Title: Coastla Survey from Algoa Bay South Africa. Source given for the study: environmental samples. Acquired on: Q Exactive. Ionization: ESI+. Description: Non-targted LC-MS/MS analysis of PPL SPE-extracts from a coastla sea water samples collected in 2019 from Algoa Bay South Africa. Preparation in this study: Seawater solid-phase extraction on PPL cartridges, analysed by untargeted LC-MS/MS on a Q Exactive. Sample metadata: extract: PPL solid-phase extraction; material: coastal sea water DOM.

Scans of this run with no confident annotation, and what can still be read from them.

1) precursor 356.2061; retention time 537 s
strong (>30%): 117.0549 [C5H9O3+] 321.1707 [C18H25O5+ (H2O + NH3 lost)]
medium (5-30%): 95.0862 [C7H11+] 119.0861 [C9H11+] 121.1015 [C9H13+] 177.0550 [C10H9O3+] 205.1220 [C13H17O2+] 247.1329 [C15H19O3+] 261.1488 [C16H21O3+ (C2H9NO3 lost)] 265.1440 [C15H21O4+ (C3H9NO2 lost)] 275.2005 307.1551 [C17H23O5+ (CH7NO lost)] 315.1564 321.2065
Interpretation: Ion C18H30NO6+, likely [M+NH4]+ of C18H26O6; structure open.

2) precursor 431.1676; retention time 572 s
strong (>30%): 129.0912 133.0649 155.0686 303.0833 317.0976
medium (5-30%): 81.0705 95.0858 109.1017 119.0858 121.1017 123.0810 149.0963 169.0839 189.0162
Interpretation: Low-mass fragments fit 149.0963 C10H13O+, 129.0912 C7H13O2+, 123.0810 C8H11O+, 121.1017 C9H13+, 119.0858 C9H11+, 109.1017 C8H13+, 95.0858 C7H11+, 81.0705 C6H9+.

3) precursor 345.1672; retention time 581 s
strong (>30%): 345.1675 [C18H26NaO5+ precursor]
medium (5-30%): 81.0707 [C6H9+] 107.0860 [C8H11+] 133.1011 135.0806 [C9H11O+] 157.1016 [C12H13+] 282.2144 285.1505 [C18H21O3+ (H5NaO2 lost)] 299.2003 310.2111 313.1497 313.1804 327.1590 [C18H24NaO4+ (H2O lost)] 327.1958
Interpretation: Ion formula probably C18H26NaO5+.

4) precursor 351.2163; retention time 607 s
strong (>30%): 117.0550 [C5H9O3+] 123.1170 [C9H15+] 141.1275 [C9H17O+]
medium (5-30%): 81.0705 [C6H9+] 95.0860 [C7H11+] 105.0701 [C8H9+] 107.0859 [C8H11+] 109.1014 [C8H13+] 121.1015 [C9H13+] 123.0808 [C8H11O+] 133.1014 135.0809 [C9H11O+] 147.0809 [C10H11O+] 351.2117
Interpretation: Ion C20H31O5+, likely [M+H]+ of C20H30O5; structure open.

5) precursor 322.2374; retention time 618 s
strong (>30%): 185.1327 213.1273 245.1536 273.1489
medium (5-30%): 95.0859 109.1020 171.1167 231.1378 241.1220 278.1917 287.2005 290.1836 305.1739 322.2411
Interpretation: Ion formula probably C19H32NO3+. Another ion of the same compound would help confirm this.

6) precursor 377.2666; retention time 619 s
strong (>30%): 359.2579 [C21H36NaO3+ (H2O lost)] 377.2675 [C21H38NaO4+ precursor]
medium (5-30%): 81.0706 [C6H9+] 95.0862 [C7H11+] 105.0704 [C8H9+] 107.0861 [C8H11+] 109.1016 [C8H13+] 119.0858 [C9H11+] 121.1016 [C9H13+] 133.1017 137.0963 [C9H13O+] 145.1015 [C11H13+] 238.9883 289.2495
Interpretation: Ion C21H38NaO4+, likely [M+Na]+ of C21H38O4; structure open.

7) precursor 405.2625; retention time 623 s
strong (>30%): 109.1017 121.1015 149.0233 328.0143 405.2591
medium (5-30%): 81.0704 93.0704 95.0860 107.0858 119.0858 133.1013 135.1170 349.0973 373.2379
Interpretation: Losses from the precursor: CH4O to 373.2379. Low-mass fragments fit 135.1170 C10H15+, 121.1015 C9H13+, 119.0858 C9H11+, 109.1017 C8H13+, 107.0858 C8H11+, 95.0860 C7H11+, 93.0704 C7H9+, 81.0704 C6H9+.

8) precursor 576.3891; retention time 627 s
strong (>30%): 576.3900 [C33H54NO7+ precursor]
medium (5-30%): 81.0706 [C6H9+] 91.0547 [C7H7+] 93.0704 [C7H9+] 95.0859 [C7H11+] 104.1074 [C5H14NO+] 124.0062 334.2411 352.2520
weak (<5%): 79.0549 [C6H7+] 105.0705 [C8H9+] 109.1016 [C8H13+] 121.1015 [C9H13+] 133.1016
Interpretation: Ion formula probably C33H54NO7+. This scan alone may not settle the call.
